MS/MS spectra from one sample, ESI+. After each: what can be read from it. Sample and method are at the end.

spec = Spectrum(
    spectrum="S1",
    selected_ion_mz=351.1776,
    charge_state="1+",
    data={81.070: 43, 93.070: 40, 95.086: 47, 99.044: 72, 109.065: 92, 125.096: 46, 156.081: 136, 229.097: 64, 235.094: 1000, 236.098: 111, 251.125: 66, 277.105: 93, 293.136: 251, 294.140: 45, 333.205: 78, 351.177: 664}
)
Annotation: C17H28NaO6+; most likely C17H28O6 as [M+Na]+. No structure assigned. (p = 0.86). Observed at 152 s.
Peak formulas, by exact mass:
- 81.070 = C6H9+
- 93.070 = C7H9+
- 95.086 = C7H11+
- 99.044 = C5H7O2+
- 109.065 = C7H9O+
- 125.096 = C8H13O+
- 235.094 = C11H16NaO4+
- 251.125 = C12H20NaO4+
- 277.105 = C13H18NaO5+ (loss of C4H10O)
- 293.136 = C14H22NaO5+ (loss of C3H6O)
- 351.177 = C17H28NaO6+ precursor

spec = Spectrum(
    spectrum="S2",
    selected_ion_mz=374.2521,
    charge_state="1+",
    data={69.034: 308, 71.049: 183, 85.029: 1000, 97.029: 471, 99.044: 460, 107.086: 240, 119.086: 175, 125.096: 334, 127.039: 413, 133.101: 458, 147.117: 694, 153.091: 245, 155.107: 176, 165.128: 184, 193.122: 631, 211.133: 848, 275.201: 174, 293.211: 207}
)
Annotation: C19H36NO6+; most likely C19H32O6 as [M+NH4]+. No structure assigned. A better scan would help confirm this. (p = 0.84). Observed at 153 s.
Peak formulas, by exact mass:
- 69.034 = C4H5O+
- 71.049 = C4H7O+
- 85.029 = C4H5O2+
- 97.029 = C5H5O2+
- 99.044 = C5H7O2+
- 107.086 = C8H11+
- 119.086 = C9H11+
- 125.096 = C8H13O+
- 127.039 = C6H7O3+
- 133.101 = C10H13+
- 147.117 = C11H15+
- 153.091 = C9H13O2+
- 155.107 = C9H15O2+
- 165.128 = C11H17O+
- 193.122 = C12H17O2+
- 211.133 = C12H19O3+
- 275.201 = C18H27O2+ (loss of CH9NO4)
- 293.211 = C18H29O3+ (loss of CH7NO3)

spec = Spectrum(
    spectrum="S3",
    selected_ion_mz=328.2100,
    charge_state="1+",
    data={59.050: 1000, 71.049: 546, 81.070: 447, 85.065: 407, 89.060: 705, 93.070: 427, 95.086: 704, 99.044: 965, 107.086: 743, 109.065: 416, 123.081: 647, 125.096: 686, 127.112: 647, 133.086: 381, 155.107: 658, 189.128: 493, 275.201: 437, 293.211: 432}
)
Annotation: Ion formula probably C17H30NO5+. A better scan would help confirm this. (p = 0.79). Observed at 153 s.
Peak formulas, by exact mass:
- 59.050 = C3H7O+
- 71.049 = C4H7O+
- 81.070 = C6H9+
- 85.065 = C5H9O+
- 93.070 = C7H9+
- 95.086 = C7H11+
- 99.044 = C5H7O2+
- 107.086 = C8H11+
- 109.065 = C7H9O+
- 123.081 = C8H11O+
- 125.096 = C8H13O+
- 127.112 = C8H15O+
- 155.107 = C9H15O2+

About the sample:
Source: Homo sapiens
Mass spectrometer: Q Exactive
Material: feces
Time: day 6
Method: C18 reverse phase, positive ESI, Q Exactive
Extract: ethanol-water (9:1)
